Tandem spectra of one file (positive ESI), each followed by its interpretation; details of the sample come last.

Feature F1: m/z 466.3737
strong (>30%): 57.070 [C4H9+] 71.086 [C5H11+] 73.029 [C3H5O2+] 89.060 133.086 239.149 [C10H23O6+]
medium (5-30%): 80.949 85.101 [C6H13+] 95.085 [C7H11+] 174.150 [C9H20NO2+] 177.112 177.127 [C12H17O+] 421.353 [C23H49O6+]
weak (<5%): 59.061 69.071 73.065 83.086 101.071 107.070 119.086 123.117 137.096 149.133 151.097 189.809 195.139 [C12H19O2+] 205.876 271.263
Result: Likely formula C24H48O7 ([M+NH4]+, ion C24H52NO7+). A better scan would help confirm this. Confidence 0.85. RT = 5.5 min.
Chance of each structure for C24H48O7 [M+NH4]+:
  CCCCCCCCCCCCCOCCOCCOCCOCCOCC(=O)OC, p=0.45
  CCCCCCCCCCCCCOCCOCCOCCOCCOCCC(=O)O, p=0.14
  something else, p=0.41

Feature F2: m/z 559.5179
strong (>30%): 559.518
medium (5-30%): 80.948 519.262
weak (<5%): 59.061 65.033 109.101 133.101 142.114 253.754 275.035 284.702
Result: Composition C34H68N2NaO2+; not identified further. Another ion of the same compound would help confirm this. RT = 5.6 min

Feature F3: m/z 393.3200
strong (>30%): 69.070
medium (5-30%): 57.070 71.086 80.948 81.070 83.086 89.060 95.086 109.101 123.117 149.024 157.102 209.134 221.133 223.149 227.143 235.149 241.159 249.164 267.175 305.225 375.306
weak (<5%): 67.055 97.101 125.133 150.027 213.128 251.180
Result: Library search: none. Formula candidates: C21H45O6+, score 0.78. The first would be C21H44O6 as [M+H]+. Assuming C21H45O6+: fragment formulas: 157.102 C12H13+, 125.133 C9H17+, 123.117 C9H15+, 109.101 C8H13+, 97.101 C7H13+, 95.086 C7H11+, 83.086 C6H11+, 81.070 C6H9+, 71.086 C5H11+, 69.070 C5H9+, 67.055 C5H7+, 57.070 C4H9+. RT = 5.6 min

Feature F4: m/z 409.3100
strong (>30%): 57.070 [C4H9+] 409.309 [C28H41O2+ (precursor)]
medium (5-30%): 69.071 [C5H9+] 73.029 [C3H5O2+] 80.948 81.019 81.070 [C6H9+] 82.946 83.086 [C6H11+] 89.060 95.086 [C7H11+] 107.086 [C8H11+] 109.102 [C8H13+] 117.092 [C6H13O2+] 123.117 [C9H15+] 133.102 [C10H13+] 135.118 [C10H15+] 156.139 171.118 [C13H15+] 173.096 [C12H13O+] 201.129 223.156 229.160 [C16H21O+] 391.300 [C28H39O+]
weak (<5%): 55.055 [C4H7+] 71.086 [C5H11+] 73.066 [C4H9O+] 85.102 [C6H13+]
Result: Best ion formula, uncertain: C28H41O2+. A better scan would help confirm this. Confidence 0.86. RT = 5.6 min.
Chance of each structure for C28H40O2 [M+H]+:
  Ganodermaside B, CC(C)C(C)C=CC(C)C1CC(O)C2=C3C=CC4=CC(=O)CCC4(C)C3CCC21C, p=0.17
  CC(C)C(C)C=CC(C)(O)C1CCC2=C3C=CC4=CC(=O)CCC4(C)C3CCC21C, p=0.09
  CC(C)C(C)C=CC(C)C1CCC2=C3C=CC4=CC(=O)CCC4(C)C3(O)CCC21C, p=0.03
  something else, p=0.71

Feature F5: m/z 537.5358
strong (>30%): 282.279 [C18H36NO+]
medium (5-30%): 91.058 281.295 [C18H37N2+] 283.283 285.010 299.305 [C18H39N2O+] 355.071 497.280 537.535 [C34H69N2O2+ (precursor)]
weak (<5%): 73.047 223.064 225.044 299.062 300.309
Result: [M+H]+ of C34H68N2O2; a weak lead is N-[2-(hexadecanoylamino)ethyl]hexadecanamide, CCCCCCCCCCCCCCCC(=O)NCCNC(=O)CCCCCCCCCCCCCCC or something close to it. A better scan would help confirm this. Confidence 0.63. RT = 5.6 min.
Chance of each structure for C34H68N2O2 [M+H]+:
  N-[2-(hexadecanoylamino)ethyl]hexadecanamide, CCCCCCCCCCCCCCCC(=O)NCCNC(=O)CCCCCCCCCCCCCCC, p=0.63
  2-hexyl-N-[2-(2-hexyldecanoylamino)ethyl]decanamide, CCCCCCCCC(CCCCCC)C(=O)NCCNC(=O)C(CCCCCC)CCCCCCCC, p=0.04
  something else, p=0.33

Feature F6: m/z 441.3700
strong (>30%): 219.175 [C15H23O+]
medium (5-30%): 57.070 [C4H9+] 69.070 [C5H9+] 80.948 95.086 [C7H11+] 107.086 [C8H11+] 109.102 [C8H13+] 121.101 [C9H13+] 175.148 [C13H19+] 177.164 [C13H21+] 220.178 233.190 [C16H25O+] 441.376 [C30H49O2+ (precursor)]
weak (<5%): 81.070 [C6H9+] 83.086 119.086 123.117 [C9H15+] 133.102 [C10H13+] 135.117 [C10H15+] 137.133 149.133 159.117 161.133 189.165 191.179 423.368
Result: Best ion formula, uncertain: C30H49O2+. A better scan would help confirm this. Confidence 0.78. RT = 5.6 min.
Chance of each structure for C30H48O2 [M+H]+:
  allobetulone, CC1(C)CCC23CCC4(C)C(CCC5C6(C)CCC(=O)C(C)(C)C6CCC54C)C2C1OC3, p=0.06
  Betulinaldehyde, C=C(C)C1CCC2(C=O)CCC3(C)C(CCC4C5(C)CCC(O)C(C)(C)C5CCC43C)C12, p=0.03
  CC1(C)CCC23CCC4(C)C(CCC5C6(C)C(=O)CCC(C)(C)C6CCC54C)C2C1OC3, p=0.03
  something else, p=0.88

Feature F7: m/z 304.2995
strong (>30%): 91.054 [C7H7+] 101.071 304.300 [C21H38N+ (precursor)]
medium (5-30%): 58.066 [C3H8N+] 59.061 113.060 212.238 [C14H30N+]
weak (<5%): 60.045 65.092 80.948 82.945 86.874 127.140 135.118 145.102 163.091 164.921 219.771
Result: Likely Benzododecinium, CCCCCCCCCCCC[N+](C)(C)Cc1ccccc1 or a close isomer (C21H38N, [M]+). Likely class: Benzene and substituted derivatives. Confidence 0.70. RT = 5.6 min.
Chance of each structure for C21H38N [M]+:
  Benzododecinium, CCCCCCCCCCCC[N+](C)(C)Cc1ccccc1, p=0.70
  something else, p=0.30

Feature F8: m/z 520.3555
strong (>30%): 251.047 [C12H12O4P+] 307.109 [C16H20O4P+] 363.173 [C20H28O4P+] 419.236 [C24H36O4P+]
medium (5-30%): 57.070 [C4H9+] 80.948 364.177 475.298 [C28H44O4P+] 492.406
weak (<5%): 81.070 95.085 109.101 121.102 135.117 174.128 252.050 308.113 331.266 420.235
Result: Tentatively bis(2,4-ditert-butylphenyl) ethyl phosphate, CCOP(=O)(Oc1ccc(C(C)(C)C)cc1C(C)(C)C)Oc1ccc(C(C)(C)C)cc1C(C)(C)C (C30H47O4P, [M+NH4]+). Confidence 0.65. RT = 5.6 min.
Chance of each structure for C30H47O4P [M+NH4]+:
  bis(2,4-ditert-butylphenyl) ethyl phosphate, CCOP(=O)(Oc1ccc(C(C)(C)C)cc1C(C)(C)C)Oc1ccc(C(C)(C)C)cc1C(C)(C)C, p=0.65
  something else, p=0.35

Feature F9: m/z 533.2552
strong (>30%): 59.061 [C2H7N2+] 533.257 [C33H33N4O3+ (precursor)]
medium (5-30%): 80.948 515.244 [C33H31N4O2+]
weak (<5%): 57.070 81.070 82.945 95.086 101.071 107.085 109.101 162.105 166.805 260.065 261.253 415.386 516.246
Result: Likely formula C33H32N4O3 ([M+H]+, ion C33H33N4O3+). Likely class: Tetrapyrroles and derivatives. A better scan would help confirm this. Confidence 0.75. RT = 5.6 min

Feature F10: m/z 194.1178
strong (>30%): 135.044 [C8H7O2+] 194.118 [C11H16NO2+ (precursor)]
medium (5-30%): 58.066 [C3H8N+]
weak (<5%): 89.060 107.049 [C7H7O+] 130.017 135.092 136.048 136.087 152.082 152.118 176.082
Result: Likely formula C11H16NO2 ([M]+, ion C11H16NO2+). Confidence 0.87. RT = 5.6 min.
Chance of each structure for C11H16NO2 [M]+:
  (4-carboxyphenyl)methyl-trimethylazanium, C[N+](C)(C)Cc1ccc(C(=O)O)cc1, p=0.57
  (3-carboxyphenyl)methyl-trimethylazanium, C[N+](C)(C)Cc1cccc(C(=O)O)c1, p=0.06
  something else, p=0.37

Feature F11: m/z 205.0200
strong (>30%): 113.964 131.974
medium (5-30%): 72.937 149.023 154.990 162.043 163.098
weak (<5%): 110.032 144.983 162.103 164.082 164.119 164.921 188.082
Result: Reads as inorganic or metal-containing ion. Confidence 0.80. RT = 5.6 min

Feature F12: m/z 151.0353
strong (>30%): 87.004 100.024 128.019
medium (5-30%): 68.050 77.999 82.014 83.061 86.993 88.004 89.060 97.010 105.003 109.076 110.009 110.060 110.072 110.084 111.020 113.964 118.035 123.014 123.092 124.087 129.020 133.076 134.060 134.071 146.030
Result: Likely magnesium adduct ion: MgC5H7N2O2+. Confidence 0.81. RT = 5.7 min

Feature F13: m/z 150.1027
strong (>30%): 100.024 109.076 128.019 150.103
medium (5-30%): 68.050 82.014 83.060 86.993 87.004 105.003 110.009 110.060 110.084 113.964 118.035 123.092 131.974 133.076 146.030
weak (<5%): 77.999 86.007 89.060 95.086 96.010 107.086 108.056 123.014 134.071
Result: Composition C8H12N3+; not identified further. A better scan would help confirm this. RT = 5.7 min

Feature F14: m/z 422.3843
strong (>30%): 57.071 [C4H9+] 89.060 133.086 195.123 [C8H19O5+]
medium (5-30%): 71.086 [C5H11+] 73.029 [C3H5O2+] 80.948 85.101 [C6H13+] 95.086 [C7H11+] 107.070 [C4H11O3+] 151.097 [C6H15O4+] 177.112 405.360 [C23H49O5+]
weak (<5%): 69.070 [C5H9+] 73.065 81.070 90.063 97.101 107.086 [C8H11+] 107.134 109.101 111.116 118.839 121.101 123.117 137.132 199.038 300.721
Result: [M+NH4]+ of C23H48O5; a weak lead is 2-[2-[2-(2-pentadecoxyethoxy)ethoxy]ethoxy]ethanol, CCCCCCCCCCCCCCCOCCOCCOCCOCCO or something close to it. Likely class: Organooxygen compounds. Confidence 0.69. RT = 5.7 min.
Chance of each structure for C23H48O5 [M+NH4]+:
  2-[2-[2-(2-pentadecoxyethoxy)ethoxy]ethoxy]ethanol, CCCCCCCCCCCCCCCOCCOCCOCCOCCO, p=0.69
  something else, p=0.31

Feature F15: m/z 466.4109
strong (>30%): 71.086 [C5H11+] 73.029 [C3H5O2+] 89.060 133.086 239.149 [C10H23O6+]
medium (5-30%): 57.070 [C4H9+] 59.061 69.071 [C5H9+] 80.948 85.101 [C6H13+] 89.910 101.071 151.097 [C6H15O4+] 279.951 340.659 455.845
Result: [M+NH4]+ of C25H52O6; a weak lead is CCCCCCCCCCCCCCCOCCOCCOCCOCCOCCO or something close to it. Likely class: Organooxygen compounds. Confidence 0.56. RT = 5.7 min.
Chance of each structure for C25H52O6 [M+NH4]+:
  CCCCCCCCCCCCCCCOCCOCCOCCOCCOCCO, p=0.56
  something else, p=0.44

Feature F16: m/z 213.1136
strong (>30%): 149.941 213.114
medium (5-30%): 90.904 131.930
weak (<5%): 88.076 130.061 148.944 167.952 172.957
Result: Reads as inorganic or metal-containing ion. Confidence 0.80. RT = 5.7 min

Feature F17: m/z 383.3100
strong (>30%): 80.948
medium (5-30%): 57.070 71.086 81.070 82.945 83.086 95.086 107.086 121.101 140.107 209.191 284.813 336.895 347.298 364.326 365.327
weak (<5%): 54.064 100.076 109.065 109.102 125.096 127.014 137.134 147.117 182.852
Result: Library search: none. No confident formula. Small ions: 121.101 C9H13+, 107.086 C8H11+, 95.086 C7H11+, 83.086 C6H11+, 81.070 C6H9+, 71.086 C5H11+, 57.070 C4H9+. RT = 5.7 min

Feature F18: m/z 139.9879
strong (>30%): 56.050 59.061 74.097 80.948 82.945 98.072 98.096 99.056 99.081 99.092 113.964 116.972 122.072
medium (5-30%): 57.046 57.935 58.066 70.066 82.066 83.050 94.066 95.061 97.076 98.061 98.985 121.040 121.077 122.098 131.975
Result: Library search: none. No confident formula. RT = 5.7 min

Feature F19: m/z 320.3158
strong (>30%): 59.050 [C3H7O+] 89.060 121.086 [C5H13O3+]
medium (5-30%): 80.948 103.076 [C5H11O2+]
weak (<5%): 109.065 122.090 184.890
Result: Likely 1-[2-(2-methoxyethoxy)ethoxy]tridecane, CCCCCCCCCCCCCOCCOCCOC or a close isomer (C18H38O3, [M+NH4]+). Likely class: Organooxygen compounds. Confidence 0.72. RT = 5.7 min.
Chance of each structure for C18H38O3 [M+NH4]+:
  1-[2-(2-methoxyethoxy)ethoxy]tridecane, CCCCCCCCCCCCCOCCOCCOC, p=0.72
  something else, p=0.28

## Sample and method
Source given for the study: environmental samples
Instrument: Q Exactive
Preparation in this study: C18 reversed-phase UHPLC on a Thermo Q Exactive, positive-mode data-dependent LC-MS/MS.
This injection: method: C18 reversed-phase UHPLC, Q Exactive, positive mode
Project: EMP 500 Metabolomics
